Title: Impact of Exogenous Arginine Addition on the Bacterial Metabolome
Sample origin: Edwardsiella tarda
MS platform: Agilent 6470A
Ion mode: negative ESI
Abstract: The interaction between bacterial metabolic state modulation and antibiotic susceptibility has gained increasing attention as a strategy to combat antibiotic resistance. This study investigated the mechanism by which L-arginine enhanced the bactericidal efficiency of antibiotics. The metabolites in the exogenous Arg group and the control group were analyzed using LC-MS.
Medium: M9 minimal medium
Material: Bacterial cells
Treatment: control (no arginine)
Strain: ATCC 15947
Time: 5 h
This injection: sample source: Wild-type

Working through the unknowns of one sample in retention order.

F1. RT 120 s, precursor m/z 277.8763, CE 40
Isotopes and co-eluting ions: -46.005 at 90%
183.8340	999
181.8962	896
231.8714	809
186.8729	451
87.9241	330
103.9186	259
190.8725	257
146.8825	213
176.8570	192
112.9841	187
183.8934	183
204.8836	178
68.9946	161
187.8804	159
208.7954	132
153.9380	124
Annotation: Likely inorganic or metal-containing ion.

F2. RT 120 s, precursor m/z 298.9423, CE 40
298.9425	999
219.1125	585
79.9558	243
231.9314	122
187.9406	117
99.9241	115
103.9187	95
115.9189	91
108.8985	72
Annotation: Likely inorganic or metal-containing ion.

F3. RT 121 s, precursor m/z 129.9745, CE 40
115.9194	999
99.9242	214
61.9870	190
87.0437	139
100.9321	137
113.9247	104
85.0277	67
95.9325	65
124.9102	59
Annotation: Likely inorganic or metal-containing ion. The spectrum may be mixed.

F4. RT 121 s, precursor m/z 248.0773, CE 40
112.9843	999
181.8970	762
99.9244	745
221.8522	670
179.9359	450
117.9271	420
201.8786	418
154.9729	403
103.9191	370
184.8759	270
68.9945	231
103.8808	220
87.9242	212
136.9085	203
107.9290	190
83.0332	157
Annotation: Likely inorganic or metal-containing ion. The spectrum may be mixed.

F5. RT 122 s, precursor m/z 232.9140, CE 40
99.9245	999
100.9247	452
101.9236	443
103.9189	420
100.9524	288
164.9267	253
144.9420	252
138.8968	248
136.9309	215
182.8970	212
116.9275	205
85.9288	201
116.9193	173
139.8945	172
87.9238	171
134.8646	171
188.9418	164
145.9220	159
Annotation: Likely inorganic or metal-containing ion. The spectrum may be mixed.

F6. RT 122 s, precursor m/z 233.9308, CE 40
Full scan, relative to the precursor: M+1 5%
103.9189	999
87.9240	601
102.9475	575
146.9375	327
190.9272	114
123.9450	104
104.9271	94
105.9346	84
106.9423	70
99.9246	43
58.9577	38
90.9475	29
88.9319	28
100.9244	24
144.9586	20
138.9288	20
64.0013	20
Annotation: Likely inorganic or metal-containing ion.

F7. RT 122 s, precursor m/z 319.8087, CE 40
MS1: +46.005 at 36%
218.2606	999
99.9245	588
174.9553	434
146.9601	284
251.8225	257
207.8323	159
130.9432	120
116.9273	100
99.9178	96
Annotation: Likely inorganic or metal-containing ion.

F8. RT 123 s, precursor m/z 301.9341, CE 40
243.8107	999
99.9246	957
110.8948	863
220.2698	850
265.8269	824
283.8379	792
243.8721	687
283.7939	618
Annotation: Likely inorganic or metal-containing ion. The spectrum may be mixed.

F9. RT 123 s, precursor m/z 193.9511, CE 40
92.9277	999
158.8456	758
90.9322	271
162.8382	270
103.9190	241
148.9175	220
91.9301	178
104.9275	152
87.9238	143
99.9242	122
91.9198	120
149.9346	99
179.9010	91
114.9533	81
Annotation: Likely inorganic or metal-containing ion. The spectrum may be mixed.

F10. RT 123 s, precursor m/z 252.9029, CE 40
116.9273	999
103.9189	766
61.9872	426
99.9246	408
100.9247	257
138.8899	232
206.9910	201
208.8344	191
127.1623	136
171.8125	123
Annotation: Likely inorganic or metal-containing ion. The spectrum may be mixed.

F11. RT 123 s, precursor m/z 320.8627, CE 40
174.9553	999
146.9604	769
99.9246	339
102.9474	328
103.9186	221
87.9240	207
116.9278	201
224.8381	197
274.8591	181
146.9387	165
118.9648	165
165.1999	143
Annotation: Likely inorganic or metal-containing ion. The spectrum may be mixed.

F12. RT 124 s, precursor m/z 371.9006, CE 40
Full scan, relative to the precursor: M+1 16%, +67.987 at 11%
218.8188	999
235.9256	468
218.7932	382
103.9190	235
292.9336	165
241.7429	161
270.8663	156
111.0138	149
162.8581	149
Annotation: Likely inorganic or metal-containing ion.

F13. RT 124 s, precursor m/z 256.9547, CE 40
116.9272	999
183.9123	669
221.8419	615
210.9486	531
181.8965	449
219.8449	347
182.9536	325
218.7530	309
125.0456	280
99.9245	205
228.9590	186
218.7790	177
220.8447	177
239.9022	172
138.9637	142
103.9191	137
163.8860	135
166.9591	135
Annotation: Likely inorganic or metal-containing ion. The spectrum may be mixed.

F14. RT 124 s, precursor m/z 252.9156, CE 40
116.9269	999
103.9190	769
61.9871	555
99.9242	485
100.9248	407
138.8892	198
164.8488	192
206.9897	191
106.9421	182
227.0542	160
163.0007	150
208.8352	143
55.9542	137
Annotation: Likely inorganic or metal-containing ion. The spectrum may be mixed.

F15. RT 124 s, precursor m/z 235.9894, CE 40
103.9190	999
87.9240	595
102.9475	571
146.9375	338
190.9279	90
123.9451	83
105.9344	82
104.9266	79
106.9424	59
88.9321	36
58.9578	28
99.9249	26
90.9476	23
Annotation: Likely inorganic or metal-containing ion. The spectrum may be mixed.

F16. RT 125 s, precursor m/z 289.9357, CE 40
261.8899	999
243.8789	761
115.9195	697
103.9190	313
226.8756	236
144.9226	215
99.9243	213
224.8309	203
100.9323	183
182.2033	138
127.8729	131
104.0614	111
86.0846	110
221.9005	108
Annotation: Likely inorganic or metal-containing ion.

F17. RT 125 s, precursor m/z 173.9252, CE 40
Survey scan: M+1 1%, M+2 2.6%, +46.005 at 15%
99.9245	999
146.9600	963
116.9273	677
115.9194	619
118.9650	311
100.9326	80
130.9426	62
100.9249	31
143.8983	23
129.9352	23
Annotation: Likely inorganic or metal-containing ion.

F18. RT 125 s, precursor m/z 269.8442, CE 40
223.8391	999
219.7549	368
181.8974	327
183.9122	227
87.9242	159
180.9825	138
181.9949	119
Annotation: Likely inorganic or metal-containing ion. The spectrum may be mixed.

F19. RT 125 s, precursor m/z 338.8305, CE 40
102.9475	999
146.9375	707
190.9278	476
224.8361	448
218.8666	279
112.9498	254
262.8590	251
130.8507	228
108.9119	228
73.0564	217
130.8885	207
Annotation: Likely inorganic or metal-containing ion. The spectrum may be mixed.

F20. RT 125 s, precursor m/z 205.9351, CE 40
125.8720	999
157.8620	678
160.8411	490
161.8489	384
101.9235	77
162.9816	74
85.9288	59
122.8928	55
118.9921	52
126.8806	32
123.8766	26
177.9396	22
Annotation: Likely inorganic or metal-containing ion. The spectrum may be mixed.

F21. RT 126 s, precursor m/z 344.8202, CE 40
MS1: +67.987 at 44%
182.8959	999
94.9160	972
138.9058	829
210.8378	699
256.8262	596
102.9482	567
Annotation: Likely inorganic or metal-containing ion.

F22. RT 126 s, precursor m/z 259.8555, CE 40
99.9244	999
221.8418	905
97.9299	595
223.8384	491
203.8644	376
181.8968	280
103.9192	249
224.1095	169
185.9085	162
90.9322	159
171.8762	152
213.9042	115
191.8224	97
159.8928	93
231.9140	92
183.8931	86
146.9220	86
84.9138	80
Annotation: Likely inorganic or metal-containing ion. The spectrum may be mixed.

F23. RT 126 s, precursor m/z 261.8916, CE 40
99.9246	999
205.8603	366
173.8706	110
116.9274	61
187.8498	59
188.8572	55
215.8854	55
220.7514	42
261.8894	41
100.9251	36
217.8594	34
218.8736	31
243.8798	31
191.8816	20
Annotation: Likely inorganic or metal-containing ion. The spectrum may be mixed.

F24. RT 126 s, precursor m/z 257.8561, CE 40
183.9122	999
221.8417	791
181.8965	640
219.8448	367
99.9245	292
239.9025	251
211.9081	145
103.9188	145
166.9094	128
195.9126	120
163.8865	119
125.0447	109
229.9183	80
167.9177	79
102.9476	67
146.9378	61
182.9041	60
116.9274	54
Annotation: Likely inorganic or metal-containing ion. The spectrum may be mixed.

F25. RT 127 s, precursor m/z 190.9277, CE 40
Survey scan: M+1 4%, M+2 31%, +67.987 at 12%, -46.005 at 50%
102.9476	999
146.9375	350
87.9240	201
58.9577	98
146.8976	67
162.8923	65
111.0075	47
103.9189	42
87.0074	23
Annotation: Likely inorganic or metal-containing ion.
